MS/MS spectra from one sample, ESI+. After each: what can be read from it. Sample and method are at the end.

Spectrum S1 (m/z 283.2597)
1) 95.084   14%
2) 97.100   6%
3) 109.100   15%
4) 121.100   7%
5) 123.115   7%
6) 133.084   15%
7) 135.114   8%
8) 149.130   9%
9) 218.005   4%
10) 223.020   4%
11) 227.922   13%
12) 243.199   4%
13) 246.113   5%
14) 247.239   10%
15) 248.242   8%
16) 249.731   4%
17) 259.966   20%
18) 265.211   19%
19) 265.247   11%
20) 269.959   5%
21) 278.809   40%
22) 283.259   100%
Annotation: Precursor loses 2 H2O to 247.239. Eluted at 1.3 min.

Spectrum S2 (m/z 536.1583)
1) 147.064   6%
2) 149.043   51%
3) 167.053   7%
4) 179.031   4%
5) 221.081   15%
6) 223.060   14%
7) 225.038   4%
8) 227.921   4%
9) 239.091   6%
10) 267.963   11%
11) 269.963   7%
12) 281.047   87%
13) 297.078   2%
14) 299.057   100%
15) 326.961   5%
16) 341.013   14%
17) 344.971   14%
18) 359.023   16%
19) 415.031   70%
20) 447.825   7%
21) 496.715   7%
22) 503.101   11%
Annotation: Likely siloxane background ion. Estimated probability 0.95. Eluted at 1.5 min.

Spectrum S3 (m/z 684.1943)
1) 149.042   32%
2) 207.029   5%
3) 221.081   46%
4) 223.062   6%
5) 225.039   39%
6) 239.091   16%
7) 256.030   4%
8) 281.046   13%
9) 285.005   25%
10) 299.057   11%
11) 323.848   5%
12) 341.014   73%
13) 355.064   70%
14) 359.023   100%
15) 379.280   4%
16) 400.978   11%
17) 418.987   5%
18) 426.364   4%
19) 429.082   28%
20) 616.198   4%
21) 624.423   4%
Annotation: Likely siloxane background ion. Estimated probability 0.95. Eluted at 1.7 min.

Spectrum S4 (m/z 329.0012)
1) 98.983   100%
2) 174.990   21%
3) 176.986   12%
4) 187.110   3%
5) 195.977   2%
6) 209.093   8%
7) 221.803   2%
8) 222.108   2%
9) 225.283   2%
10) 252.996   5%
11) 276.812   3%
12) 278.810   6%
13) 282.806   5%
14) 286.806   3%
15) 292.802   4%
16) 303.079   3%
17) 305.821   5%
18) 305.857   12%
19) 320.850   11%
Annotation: Likely inorganic or metal-containing ion. Estimated probability 0.80. Eluted at 1.7 min.

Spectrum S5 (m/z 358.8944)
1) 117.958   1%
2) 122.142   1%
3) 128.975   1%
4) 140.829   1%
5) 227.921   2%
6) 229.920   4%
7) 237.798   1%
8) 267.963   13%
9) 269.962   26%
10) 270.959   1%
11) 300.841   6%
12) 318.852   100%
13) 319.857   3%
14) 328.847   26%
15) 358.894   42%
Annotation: Likely inorganic or metal-containing ion. Estimated probability 0.80. Eluted at 1.8 min.

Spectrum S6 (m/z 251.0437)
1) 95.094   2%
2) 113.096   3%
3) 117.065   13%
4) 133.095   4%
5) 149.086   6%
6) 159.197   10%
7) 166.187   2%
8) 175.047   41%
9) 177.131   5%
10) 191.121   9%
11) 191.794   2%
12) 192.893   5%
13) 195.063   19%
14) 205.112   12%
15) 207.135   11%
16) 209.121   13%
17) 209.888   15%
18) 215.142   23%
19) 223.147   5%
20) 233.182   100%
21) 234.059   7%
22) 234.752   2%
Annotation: Likely inorganic or metal-containing ion. A better scan would help confirm this. Estimated probability 0.78. Eluted at 2.0 min.

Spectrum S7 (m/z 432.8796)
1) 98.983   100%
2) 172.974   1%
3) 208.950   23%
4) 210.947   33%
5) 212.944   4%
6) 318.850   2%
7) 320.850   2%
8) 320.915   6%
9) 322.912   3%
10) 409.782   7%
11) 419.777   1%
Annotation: Likely inorganic or metal-containing ion. Estimated probability 0.80. Eluted at 2.1 min.

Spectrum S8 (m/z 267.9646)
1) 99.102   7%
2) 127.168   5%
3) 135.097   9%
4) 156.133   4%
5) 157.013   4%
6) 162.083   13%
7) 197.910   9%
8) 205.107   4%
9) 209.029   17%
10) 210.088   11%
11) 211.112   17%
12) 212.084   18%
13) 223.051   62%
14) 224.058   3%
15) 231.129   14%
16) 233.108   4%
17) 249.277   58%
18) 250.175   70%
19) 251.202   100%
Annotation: Likely inorganic or metal-containing ion. A better scan would help confirm this. Estimated probability 0.78. Eluted at 2.2 min.

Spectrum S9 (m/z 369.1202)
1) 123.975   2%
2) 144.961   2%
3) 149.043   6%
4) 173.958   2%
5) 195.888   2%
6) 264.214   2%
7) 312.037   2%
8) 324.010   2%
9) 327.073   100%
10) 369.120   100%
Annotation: Likely CC(C)n1cnc2c(=Nc3cccc(Cl)c3)nc(NCCO)[nH]c21 (C16H19ClN6O, [M+Na]+). Estimated probability 0.80. Eluted at 2.2 min.
Chance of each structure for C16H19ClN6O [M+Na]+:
  CC(C)n1cnc2c(=Nc3cccc(Cl)c3)nc(NCCO)[nH]c21: 0.80
  something else: 0.20
Assigned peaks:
  149.043 = C4H6N4NaO+
  327.073 = C13H13ClN6NaO+ loss of C3H6
  369.120 = C16H19ClN6NaO+ precursor

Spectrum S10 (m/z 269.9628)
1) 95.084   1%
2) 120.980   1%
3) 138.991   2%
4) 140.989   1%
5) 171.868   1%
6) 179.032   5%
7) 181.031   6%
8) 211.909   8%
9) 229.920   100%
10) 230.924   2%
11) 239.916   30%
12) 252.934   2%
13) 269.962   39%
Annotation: Likely inorganic or metal-containing ion. Estimated probability 0.80. Eluted at 2.3 min.

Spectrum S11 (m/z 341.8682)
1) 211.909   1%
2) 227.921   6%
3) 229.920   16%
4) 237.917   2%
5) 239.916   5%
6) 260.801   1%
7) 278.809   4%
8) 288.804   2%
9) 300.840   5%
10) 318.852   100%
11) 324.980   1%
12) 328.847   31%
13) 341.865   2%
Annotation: Likely inorganic or metal-containing ion. Estimated probability 0.80. Eluted at 2.5 min.

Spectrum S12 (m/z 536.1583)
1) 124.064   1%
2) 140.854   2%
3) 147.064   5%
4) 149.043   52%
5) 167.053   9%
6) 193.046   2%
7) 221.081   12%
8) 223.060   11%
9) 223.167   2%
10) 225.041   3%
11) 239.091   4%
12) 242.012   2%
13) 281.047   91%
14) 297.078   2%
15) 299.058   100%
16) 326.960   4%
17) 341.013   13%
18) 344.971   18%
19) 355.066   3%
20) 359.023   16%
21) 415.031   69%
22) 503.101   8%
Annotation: Likely siloxane background ion. Estimated probability 0.95. Eluted at 2.6 min.

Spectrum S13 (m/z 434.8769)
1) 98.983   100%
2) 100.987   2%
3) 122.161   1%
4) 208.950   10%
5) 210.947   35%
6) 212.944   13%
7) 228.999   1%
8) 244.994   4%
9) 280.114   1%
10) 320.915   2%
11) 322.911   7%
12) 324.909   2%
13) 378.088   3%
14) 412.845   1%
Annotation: Likely inorganic or metal-containing ion. Estimated probability 0.80. Eluted at 2.6 min.

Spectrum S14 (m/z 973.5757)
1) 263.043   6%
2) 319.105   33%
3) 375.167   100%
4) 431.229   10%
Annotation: Ion formula probably C54H82N2NaO12+. A better scan would help confirm this. Estimated probability 0.69. Eluted at 2.7 min.
Assigned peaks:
  263.043 = C13H8N2NaO3+
  319.105 = C17H16N2NaO3+

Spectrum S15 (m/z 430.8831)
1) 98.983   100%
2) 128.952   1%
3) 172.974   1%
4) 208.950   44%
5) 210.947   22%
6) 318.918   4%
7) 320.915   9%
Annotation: Likely inorganic or metal-containing ion. Estimated probability 0.80. Eluted at 3.4 min.

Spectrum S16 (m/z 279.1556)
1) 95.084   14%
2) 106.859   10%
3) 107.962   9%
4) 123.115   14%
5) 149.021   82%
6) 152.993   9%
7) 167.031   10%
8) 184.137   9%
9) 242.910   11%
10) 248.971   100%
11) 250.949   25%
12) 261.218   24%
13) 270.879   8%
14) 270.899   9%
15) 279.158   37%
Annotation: Ion formula probably C14H24NaO4+. Eluted at 3.5 min.

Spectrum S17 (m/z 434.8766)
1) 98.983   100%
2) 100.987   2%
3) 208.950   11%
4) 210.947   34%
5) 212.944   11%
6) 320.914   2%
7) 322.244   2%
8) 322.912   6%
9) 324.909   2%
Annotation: Likely inorganic or metal-containing ion. Estimated probability 0.80. Eluted at 3.6 min.

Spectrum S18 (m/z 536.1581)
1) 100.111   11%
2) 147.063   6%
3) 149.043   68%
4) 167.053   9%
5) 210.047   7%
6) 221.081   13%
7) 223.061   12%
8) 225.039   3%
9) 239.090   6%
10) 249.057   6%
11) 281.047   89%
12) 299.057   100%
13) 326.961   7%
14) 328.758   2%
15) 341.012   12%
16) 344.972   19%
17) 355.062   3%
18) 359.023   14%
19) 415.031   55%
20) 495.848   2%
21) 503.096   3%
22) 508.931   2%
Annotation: Likely siloxane background ion. Estimated probability 0.95. Eluted at 3.7 min.

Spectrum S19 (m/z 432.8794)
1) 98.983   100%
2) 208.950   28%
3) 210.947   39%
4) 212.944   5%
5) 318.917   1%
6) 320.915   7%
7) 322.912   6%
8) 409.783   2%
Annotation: Likely inorganic or metal-containing ion. Estimated probability 0.80. Eluted at 4.1 min.

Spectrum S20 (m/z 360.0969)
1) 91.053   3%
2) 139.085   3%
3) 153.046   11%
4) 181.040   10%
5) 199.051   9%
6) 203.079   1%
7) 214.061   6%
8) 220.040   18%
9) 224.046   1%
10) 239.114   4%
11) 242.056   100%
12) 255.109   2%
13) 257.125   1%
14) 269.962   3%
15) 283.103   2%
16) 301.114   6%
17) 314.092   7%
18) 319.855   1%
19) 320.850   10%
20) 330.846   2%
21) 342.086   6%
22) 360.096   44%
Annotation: No confident match or formula. Eluted at 4.3 min.

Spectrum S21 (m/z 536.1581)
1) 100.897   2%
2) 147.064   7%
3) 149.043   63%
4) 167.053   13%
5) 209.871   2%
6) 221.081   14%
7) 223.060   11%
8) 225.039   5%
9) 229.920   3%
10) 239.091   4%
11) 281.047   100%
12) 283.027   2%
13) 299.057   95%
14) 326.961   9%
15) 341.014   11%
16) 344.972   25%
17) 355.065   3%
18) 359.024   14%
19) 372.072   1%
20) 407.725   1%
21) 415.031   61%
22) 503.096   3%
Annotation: Likely siloxane background ion. Estimated probability 0.95. Eluted at 4.8 min.

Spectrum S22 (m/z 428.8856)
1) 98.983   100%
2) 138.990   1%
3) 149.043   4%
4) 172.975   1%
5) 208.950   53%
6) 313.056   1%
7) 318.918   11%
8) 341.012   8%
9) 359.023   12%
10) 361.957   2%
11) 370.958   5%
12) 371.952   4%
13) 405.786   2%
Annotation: Likely inorganic or metal-containing ion. Estimated probability 0.80. Eluted at 4.9 min.

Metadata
Organism or sample type: Homo sapiens
Instrument: LTQ Orbitrap Velos
Material: cultured lung cells, lipid extract
Treatment: pandemic H1N1 influenza virus (Cal04)
Strain: Calu-3
Extract: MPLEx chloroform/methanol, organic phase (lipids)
Time: 0 h
Method: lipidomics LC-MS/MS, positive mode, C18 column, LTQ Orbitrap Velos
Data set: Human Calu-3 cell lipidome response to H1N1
Tags: omics, lipidomics, H7N9
